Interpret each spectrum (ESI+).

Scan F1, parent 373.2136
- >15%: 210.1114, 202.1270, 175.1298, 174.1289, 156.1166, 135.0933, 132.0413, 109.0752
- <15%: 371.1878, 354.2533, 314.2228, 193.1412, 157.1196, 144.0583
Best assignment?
Ion formula probably C21H29N2O4+. RT = 187 s

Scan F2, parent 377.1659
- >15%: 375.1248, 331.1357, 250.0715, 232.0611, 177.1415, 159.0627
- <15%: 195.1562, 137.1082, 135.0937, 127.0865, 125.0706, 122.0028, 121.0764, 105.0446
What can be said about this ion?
Low-mass fragments fit 137.1082 C8H13N2+, 121.0764 C7H9N2+, 105.0446 C6H5N2+. Formula: undetermined. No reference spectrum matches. RT = 190 s

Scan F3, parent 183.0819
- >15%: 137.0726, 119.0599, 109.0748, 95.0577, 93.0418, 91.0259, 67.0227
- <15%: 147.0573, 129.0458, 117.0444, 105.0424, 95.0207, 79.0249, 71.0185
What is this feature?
Formula: undetermined. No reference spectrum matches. RT = 198 s

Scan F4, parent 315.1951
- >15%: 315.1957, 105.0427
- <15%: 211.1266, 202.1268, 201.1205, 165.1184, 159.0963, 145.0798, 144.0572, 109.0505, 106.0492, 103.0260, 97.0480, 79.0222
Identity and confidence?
Ion formula probably C20H27O3+. This scan alone may not settle the call. RT = 211 s

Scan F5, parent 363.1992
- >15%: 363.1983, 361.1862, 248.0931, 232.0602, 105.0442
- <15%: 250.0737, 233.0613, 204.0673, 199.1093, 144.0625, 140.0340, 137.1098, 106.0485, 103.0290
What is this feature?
Low-mass fragments fit 140.0340 C6H6NO3+, 105.0442 C6H5N2+. Formula: undetermined. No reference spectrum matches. RT = 218 s

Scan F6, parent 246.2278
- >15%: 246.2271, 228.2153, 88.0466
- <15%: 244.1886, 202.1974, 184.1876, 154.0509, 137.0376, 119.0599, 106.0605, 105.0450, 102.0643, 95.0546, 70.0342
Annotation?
Formula: undetermined. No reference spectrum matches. RT = 225 s

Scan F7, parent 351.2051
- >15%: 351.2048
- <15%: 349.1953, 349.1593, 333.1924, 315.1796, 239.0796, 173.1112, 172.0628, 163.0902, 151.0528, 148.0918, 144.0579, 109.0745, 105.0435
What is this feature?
Formula: undetermined. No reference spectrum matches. RT = 228 s

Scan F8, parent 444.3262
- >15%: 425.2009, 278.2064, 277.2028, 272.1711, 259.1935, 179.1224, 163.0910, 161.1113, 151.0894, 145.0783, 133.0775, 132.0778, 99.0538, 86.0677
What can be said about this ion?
Formula: undetermined. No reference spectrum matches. RT = 232 s

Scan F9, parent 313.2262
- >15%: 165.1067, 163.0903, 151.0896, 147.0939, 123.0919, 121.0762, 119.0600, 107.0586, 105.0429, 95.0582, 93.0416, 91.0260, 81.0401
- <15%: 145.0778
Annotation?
Low-mass fragments fit 123.0919 C7H11N2+, 121.0762 C7H9N2+, 119.0600 C7H7N2+. Formula: undetermined. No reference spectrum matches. RT = 238 s

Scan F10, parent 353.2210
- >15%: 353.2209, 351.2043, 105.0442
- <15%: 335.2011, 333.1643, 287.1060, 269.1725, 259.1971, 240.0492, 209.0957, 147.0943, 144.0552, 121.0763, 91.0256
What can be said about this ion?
Ion formula probably C20H30N2NaO2+. This scan alone may not settle the call. RT = 240 s

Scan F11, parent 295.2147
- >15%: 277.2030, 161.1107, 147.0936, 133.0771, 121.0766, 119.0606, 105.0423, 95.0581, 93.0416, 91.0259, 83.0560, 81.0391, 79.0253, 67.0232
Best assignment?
Precursor loses H2O to 277.2030. Low-mass fragments fit 119.0606 C7H7N2+. Formula: undetermined. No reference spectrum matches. RT = 248 s

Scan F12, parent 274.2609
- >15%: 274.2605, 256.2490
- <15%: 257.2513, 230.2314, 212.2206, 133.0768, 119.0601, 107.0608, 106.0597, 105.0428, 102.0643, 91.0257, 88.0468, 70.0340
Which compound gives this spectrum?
Precursor loses H2O to 256.2490. Formula: undetermined. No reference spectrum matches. RT = 251 s

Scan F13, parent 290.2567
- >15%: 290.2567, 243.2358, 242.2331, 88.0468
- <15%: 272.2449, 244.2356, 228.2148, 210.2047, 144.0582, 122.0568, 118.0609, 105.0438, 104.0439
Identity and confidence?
Formula: undetermined. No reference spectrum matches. RT = 254 s

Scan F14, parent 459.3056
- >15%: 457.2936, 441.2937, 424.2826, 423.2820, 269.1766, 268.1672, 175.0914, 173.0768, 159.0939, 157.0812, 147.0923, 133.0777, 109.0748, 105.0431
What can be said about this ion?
Precursor loses H2O to 441.2937, 2 H2O to 423.2820. Formula: undetermined. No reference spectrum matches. RT = 255 s

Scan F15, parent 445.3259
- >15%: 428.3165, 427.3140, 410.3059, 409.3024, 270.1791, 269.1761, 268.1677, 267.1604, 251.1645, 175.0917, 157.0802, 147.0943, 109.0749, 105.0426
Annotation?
Precursor loses H2O to 427.3140, 2 H2O to 409.3024. Formula: undetermined. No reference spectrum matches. RT = 258 s

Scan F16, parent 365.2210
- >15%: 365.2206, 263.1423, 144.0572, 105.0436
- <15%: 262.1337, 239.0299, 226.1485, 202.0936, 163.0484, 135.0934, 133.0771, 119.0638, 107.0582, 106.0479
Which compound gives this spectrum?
Ion formula probably C21H30N2NaO2+. This ion alone may not settle the call. RT = 258 s

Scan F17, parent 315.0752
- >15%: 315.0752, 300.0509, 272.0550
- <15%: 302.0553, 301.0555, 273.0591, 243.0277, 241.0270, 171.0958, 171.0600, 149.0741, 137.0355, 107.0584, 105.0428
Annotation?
Formula candidates: C12H16N2O6P+, score 0.20. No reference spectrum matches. RT = 258 s

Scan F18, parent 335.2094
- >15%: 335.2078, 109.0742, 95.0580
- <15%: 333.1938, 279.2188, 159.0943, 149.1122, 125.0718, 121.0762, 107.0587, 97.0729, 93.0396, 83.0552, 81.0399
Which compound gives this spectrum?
Low-mass fragments fit 125.0718 C6H9N2O+, 121.0762 C7H9N2+. Formula: undetermined. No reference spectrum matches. RT = 264 s

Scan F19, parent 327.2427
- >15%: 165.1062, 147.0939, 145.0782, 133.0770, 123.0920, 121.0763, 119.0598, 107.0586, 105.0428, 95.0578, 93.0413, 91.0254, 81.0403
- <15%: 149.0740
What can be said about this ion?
Low-mass fragments fit 123.0920 C7H11N2+, 121.0763 C7H9N2+, 119.0598 C7H7N2+. Formula: undetermined. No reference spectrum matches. RT = 267 s

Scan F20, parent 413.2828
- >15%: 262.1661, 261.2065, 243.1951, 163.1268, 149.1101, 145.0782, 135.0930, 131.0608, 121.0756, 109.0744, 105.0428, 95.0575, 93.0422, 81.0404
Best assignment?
Low-mass fragments fit 131.0608 C8H7N2+, 121.0756 C7H9N2+. Formula: undetermined. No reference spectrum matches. RT = 269 s

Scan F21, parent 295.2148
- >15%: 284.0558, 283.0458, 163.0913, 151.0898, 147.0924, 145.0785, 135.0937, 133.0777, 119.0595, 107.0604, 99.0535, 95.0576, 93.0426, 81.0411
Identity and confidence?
Low-mass fragments fit 119.0595 C7H7N2+, 107.0604 C6H7N2+. Formula: undetermined. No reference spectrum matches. RT = 275 s

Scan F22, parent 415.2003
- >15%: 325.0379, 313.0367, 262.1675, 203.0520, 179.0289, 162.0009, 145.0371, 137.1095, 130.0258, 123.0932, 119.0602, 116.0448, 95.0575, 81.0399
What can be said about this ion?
Low-mass fragments fit 119.0602 C7H7N2+. Formula: undetermined. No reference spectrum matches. RT = 277 s

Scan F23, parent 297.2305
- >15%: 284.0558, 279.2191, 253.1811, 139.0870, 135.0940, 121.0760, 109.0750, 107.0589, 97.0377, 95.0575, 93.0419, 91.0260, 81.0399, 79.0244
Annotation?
Precursor loses H2O to 279.2191. Low-mass fragments fit 139.0870 C7H11N2O+, 121.0760 C7H9N2+. Formula: undetermined. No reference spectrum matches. RT = 277 s

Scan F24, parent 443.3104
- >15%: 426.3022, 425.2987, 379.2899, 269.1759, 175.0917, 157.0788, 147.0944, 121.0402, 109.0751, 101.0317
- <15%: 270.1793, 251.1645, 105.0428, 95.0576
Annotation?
Precursor loses H2O to 425.2987. Formula: undetermined. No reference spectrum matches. RT = 294 s

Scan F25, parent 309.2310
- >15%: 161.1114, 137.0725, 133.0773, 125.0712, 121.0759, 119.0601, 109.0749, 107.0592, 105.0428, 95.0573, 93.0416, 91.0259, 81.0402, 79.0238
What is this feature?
Low-mass fragments fit 121.0759 C7H9N2+, 119.0601 C7H7N2+. Formula: undetermined. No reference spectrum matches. RT = 296 s

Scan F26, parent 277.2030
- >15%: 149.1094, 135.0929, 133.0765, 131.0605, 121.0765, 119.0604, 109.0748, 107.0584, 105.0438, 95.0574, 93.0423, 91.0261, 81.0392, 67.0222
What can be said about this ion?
Low-mass fragments fit 133.0765 C8H9N2+, 131.0605 C8H7N2+, 121.0765 C7H9N2+, 119.0604 C7H7N2+. Formula: undetermined. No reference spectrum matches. RT = 297 s

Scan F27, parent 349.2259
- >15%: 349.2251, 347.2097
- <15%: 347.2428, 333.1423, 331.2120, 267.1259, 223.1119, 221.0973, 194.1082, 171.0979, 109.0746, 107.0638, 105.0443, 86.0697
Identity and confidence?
Formula candidates: C15H33N4O3S+, score 0.09. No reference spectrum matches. RT = 297 s

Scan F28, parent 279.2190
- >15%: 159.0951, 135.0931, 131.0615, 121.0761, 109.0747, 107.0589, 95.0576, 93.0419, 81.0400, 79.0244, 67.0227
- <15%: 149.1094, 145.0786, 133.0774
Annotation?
Low-mass fragments fit 121.0761 C7H9N2+. Formula: undetermined. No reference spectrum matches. RT = 298 s

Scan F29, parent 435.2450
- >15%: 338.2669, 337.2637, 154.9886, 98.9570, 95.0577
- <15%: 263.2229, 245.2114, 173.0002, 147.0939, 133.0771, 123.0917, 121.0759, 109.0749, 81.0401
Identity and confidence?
Low-mass fragments fit 123.0917 C7H11N2+, 121.0759 C7H9N2+. Formula: undetermined. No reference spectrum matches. RT = 300 s

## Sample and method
Organism listed for the study: Several mushrooms species
Mass spectrometer: impact HD
Run details: setting: wild collected, mushroom festival, rural; material: mushroom fruiting body tissue; extract: methanol
Dataset: Mount Pisgah Mushrooms 2019 Samples
Repository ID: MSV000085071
